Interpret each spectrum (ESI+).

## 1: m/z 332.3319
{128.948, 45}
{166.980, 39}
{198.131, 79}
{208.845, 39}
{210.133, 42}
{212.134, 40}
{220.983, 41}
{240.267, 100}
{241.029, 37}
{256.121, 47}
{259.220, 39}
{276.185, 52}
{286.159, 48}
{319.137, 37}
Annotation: Tentatively Benzyl-dimethyl-tetradecylammonium, CCCCCCCCCCCCCC[N+](C)(C)Cc1ccccc1 or a related isomer (C23H42N, [M]+). Some main peaks are unassigned, so the spectrum may be mixed. Retention 523 s.

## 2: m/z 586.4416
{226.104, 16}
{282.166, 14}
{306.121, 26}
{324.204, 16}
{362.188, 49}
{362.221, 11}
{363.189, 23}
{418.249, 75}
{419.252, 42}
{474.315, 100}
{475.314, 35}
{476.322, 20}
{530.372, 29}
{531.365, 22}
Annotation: Likely formula C36H60NO3P ([M+H]+, ion C36H61NO3P+). Likely class: Benzene and substituted derivatives. This scan alone may not settle the call. Retention 528 s.
Annotated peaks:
  m/z 306.121 C16H21NO3P+
  m/z 362.188 C20H29NO3P+
  m/z 418.249 C24H37NO3P+ (loss of C12H24)
  m/z 474.315 C28H45NO3P+ (loss of C8H16)
  m/z 530.372 C32H53NO3P+ (loss of C4H8)
Structure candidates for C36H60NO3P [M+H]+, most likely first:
  CCCCN(CCCC)P(=O)(Oc1ccc(C(C)(C)C)cc1C(C)(C)C)Oc1ccc(C(C)(C)C)cc1C(C)(C)C (in silico): 0.09
  CC(C)(C)c1cc(C(C)(C)C)c(OP(N)(=O)Oc2c(C(C)(C)C)cc(C(C)(C)C)cc2C(C)(C)C)c(C(C)(C)C)c1 (in silico): 0.03
  something else: 0.88

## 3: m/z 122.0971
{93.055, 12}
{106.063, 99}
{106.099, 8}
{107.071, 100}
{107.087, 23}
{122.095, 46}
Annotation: Likely formula C8H11N ([M+H]+, ion C8H12N+). Retention 544 s.

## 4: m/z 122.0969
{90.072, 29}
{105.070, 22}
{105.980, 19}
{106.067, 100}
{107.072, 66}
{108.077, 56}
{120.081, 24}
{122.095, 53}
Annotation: [M+H]+ of C8H11N; best candidate, uncertain: N,N-Dimethylaniline, CN(C)c1ccccc1. Retention 524 s.
Annotated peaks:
  m/z 105.070 C8H9+ (loss of NH3)
  m/z 106.067 C7H8N+ (loss of CH4)
  m/z 122.095 C8H12N+ precursor
Structure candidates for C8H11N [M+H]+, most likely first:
  N,N-Dimethylaniline, CN(C)c1ccccc1: 0.57
  2,4,6-Trimethylpyridine, Cc1cc(C)nc(C)c1: 0.05
  something else: 0.38

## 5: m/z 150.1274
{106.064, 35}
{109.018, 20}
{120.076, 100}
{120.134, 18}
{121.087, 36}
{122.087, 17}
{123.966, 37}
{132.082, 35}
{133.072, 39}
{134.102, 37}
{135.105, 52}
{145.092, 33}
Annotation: Tentative composition C10H16N+. Some main peaks are unassigned, so the spectrum may be mixed. Retention 529 s.

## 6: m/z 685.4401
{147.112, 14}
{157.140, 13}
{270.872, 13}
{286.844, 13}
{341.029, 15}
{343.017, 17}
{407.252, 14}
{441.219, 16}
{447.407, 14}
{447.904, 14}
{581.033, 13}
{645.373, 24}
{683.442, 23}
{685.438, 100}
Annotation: The ion is C42H63NaO4P+. Another ion of the same compound would help confirm this. Retention 525 s.

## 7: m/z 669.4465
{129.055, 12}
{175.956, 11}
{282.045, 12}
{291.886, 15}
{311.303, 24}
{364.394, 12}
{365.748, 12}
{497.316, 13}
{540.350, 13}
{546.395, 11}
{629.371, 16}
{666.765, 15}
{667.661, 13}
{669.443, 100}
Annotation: Tentative composition C42H63NaO3P+. Another ion of the same compound would help confirm this. Retention 527 s.

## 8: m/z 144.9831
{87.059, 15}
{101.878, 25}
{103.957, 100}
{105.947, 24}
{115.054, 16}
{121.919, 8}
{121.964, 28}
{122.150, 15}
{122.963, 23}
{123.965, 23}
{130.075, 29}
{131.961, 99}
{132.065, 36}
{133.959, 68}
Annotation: Likely inorganic or metal-containing ion. Retention 534 s.

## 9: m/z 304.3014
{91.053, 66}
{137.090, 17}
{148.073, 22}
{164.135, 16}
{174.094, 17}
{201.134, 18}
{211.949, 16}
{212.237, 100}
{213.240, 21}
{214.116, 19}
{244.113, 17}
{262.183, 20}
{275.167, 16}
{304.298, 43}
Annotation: Tentative composition C21H38N+. Some main peaks are unassigned, so the spectrum may be mixed. Retention 544 s.

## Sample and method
Mass spectrometer: maXis
Dose: 10 µM
Run type: standard
Extract: methanol
Dataset: NIH Pharmacologically Active Library
